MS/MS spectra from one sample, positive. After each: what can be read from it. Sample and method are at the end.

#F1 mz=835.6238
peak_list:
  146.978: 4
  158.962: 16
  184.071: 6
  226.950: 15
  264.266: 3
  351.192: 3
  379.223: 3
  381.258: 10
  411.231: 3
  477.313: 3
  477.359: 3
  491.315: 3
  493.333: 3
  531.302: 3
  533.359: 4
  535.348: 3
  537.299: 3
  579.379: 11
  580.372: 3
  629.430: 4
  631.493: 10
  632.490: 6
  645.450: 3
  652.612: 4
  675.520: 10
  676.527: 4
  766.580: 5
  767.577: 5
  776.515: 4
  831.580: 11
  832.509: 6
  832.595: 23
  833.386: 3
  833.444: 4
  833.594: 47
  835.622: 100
Tentative composition C48H88N2O7P+. Another ion of the same compound would help confirm this. RT = 9.0 min

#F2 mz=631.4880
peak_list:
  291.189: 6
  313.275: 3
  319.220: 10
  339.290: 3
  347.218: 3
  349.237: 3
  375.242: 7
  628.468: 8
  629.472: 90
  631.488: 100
Composition C37H68NaO6+; not identified further. A better scan would help confirm this. RT = 9.0 min

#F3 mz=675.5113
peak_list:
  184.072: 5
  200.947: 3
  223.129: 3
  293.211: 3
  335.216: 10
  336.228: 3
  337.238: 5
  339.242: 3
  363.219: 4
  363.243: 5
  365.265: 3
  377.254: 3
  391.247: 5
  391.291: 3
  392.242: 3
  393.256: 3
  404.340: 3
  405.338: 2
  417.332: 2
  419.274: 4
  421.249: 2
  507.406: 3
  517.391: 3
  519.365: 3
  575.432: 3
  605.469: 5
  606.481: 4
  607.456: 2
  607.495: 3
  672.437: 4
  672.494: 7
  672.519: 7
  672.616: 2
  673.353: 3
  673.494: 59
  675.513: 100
Tentative composition C39H72NaO7+. Another ion of the same compound would help confirm this. RT = 9.0 min

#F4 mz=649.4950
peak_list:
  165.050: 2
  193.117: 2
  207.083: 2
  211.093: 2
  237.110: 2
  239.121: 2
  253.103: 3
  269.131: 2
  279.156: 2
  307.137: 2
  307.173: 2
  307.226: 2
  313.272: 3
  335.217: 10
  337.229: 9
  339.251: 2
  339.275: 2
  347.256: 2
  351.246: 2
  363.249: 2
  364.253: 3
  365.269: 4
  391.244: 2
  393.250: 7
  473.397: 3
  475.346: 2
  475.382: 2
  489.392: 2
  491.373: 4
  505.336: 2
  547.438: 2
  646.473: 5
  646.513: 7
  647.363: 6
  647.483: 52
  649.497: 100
Tentative composition C37H70NaO7+. Another ion of the same compound would help confirm this. RT = 9.0 min

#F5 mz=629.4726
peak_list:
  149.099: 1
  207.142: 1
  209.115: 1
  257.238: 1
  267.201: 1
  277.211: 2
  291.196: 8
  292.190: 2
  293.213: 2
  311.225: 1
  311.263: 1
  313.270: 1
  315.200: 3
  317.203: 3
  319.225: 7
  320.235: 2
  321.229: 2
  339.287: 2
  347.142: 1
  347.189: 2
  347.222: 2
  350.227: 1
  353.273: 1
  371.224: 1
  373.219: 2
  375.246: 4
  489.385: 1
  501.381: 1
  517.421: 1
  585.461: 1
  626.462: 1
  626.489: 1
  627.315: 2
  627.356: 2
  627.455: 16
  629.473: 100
Composition C37H66NaO6+; not identified further. A better scan would help confirm this. RT = 9.0 min

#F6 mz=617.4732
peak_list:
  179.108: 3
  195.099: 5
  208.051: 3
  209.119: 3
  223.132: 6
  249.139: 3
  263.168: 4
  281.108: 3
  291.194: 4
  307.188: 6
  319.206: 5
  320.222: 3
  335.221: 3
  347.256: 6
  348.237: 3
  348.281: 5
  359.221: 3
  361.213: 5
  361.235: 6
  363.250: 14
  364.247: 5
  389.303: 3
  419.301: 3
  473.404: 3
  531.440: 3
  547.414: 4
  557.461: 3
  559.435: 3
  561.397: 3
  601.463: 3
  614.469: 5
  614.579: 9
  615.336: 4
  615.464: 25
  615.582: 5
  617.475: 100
Tentative composition C38H65O6+. Another ion of the same compound would help confirm this. RT = 9.1 min

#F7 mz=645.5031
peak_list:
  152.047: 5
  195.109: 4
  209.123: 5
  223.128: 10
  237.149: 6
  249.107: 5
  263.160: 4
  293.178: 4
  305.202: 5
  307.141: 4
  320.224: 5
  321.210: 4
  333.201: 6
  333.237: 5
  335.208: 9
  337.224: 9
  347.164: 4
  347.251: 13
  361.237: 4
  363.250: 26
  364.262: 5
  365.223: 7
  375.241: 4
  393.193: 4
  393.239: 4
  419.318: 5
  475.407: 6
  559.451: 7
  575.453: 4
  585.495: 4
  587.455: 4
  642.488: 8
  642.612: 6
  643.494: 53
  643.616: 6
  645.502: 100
Tentative composition C38H70NaO6+. A better scan would help confirm this. RT = 9.1 min

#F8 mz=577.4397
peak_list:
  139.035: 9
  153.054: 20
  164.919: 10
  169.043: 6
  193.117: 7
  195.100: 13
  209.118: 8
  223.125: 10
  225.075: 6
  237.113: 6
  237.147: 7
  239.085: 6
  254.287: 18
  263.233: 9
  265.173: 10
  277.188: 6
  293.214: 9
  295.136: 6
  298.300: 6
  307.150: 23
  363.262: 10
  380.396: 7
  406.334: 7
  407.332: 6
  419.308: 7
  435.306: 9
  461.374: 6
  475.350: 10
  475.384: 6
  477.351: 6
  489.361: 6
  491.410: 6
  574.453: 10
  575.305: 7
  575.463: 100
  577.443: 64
Tentative composition C35H61O6+. A better scan would help confirm this. RT = 9.1 min

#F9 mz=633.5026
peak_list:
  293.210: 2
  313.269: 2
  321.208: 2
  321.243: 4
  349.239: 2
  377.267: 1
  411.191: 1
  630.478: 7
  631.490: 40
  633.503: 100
Assigned ions: 321.243 C20H33O3+, 321.208 C19H29O4+. Tentative composition C37H70NaO6+. RT = 9.1 min

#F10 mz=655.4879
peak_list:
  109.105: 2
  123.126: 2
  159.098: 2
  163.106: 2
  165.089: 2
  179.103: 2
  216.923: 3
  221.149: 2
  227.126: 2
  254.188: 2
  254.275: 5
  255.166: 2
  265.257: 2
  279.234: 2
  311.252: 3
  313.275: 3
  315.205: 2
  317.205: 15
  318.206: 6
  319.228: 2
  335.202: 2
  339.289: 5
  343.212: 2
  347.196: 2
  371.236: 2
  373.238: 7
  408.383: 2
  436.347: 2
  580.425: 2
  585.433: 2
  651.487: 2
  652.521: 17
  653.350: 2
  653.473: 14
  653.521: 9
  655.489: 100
Tentative composition C39H68NaO6+. Another ion of the same compound would help confirm this. RT = 9.1 min

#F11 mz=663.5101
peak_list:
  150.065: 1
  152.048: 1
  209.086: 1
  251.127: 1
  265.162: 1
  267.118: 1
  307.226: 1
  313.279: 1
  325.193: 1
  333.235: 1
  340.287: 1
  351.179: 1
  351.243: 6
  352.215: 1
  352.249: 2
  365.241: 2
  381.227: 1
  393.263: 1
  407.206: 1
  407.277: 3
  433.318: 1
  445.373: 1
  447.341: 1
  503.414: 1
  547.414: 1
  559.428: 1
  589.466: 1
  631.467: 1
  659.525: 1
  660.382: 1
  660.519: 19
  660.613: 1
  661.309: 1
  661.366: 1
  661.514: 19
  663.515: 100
Tentative composition C38H72NaO7+. A better scan would help confirm this. RT = 9.1 min

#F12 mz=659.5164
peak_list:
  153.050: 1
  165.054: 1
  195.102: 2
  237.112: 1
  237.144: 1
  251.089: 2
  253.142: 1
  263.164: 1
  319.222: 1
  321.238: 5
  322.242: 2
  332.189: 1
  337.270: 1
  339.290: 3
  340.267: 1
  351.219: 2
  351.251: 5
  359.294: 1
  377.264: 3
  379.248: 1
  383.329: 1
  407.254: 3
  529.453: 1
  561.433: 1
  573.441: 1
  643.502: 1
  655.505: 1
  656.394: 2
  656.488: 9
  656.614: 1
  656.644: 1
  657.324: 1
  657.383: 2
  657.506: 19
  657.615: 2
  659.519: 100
Composition C39H72NaO6+; not identified further. A better scan would help confirm this. RT = 9.2 min

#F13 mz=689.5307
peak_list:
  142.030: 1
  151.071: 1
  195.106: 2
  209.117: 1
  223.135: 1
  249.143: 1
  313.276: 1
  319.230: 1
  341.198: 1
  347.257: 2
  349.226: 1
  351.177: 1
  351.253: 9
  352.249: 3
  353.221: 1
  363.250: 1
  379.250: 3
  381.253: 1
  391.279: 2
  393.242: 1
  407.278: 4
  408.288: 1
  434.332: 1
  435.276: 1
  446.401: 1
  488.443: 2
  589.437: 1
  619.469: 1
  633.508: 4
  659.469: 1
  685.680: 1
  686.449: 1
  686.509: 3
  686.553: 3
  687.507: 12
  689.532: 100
Composition C40H74NaO7+; not identified further. A better scan would help confirm this. RT = 9.2 min

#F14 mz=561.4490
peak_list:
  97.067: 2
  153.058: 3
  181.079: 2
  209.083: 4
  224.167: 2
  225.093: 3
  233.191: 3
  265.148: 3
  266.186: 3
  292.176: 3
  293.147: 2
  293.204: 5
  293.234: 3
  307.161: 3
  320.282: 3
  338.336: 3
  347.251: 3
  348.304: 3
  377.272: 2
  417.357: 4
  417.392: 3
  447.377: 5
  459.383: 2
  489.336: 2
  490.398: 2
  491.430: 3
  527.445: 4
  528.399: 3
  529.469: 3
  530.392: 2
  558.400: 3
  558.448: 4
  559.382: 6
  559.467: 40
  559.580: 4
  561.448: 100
Tentative composition C33H62NaO5+. A better scan would help confirm this. RT = 9.2 min

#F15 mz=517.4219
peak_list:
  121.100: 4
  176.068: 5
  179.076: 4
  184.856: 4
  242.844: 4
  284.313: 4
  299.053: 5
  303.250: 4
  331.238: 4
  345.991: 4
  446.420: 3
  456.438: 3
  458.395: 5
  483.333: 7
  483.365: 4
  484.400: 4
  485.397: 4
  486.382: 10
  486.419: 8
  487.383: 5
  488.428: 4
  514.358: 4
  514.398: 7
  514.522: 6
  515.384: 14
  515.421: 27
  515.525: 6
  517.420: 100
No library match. No confident formula. Mass differences fit CH5N to 486.382, CH4O to 485.397. RT = 9.3 min

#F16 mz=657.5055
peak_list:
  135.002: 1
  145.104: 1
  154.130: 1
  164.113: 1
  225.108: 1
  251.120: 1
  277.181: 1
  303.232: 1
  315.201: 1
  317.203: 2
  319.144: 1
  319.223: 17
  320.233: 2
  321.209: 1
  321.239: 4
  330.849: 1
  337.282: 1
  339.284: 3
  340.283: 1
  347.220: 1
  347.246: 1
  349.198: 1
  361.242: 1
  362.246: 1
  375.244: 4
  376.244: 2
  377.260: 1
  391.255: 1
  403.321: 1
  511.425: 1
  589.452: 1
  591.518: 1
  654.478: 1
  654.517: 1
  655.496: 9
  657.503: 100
Tentative composition C39H70NaO6+. A better scan would help confirm this. RT = 9.3 min

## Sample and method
Source given for the study: animalia
Instrument: maXis
Preparation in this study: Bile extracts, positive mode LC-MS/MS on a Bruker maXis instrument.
Method: positive mode LC-MS/MS, maXis
Material: bile
Dataset: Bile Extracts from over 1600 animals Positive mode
Tags: Bile Acids, Animals, Bile Salts
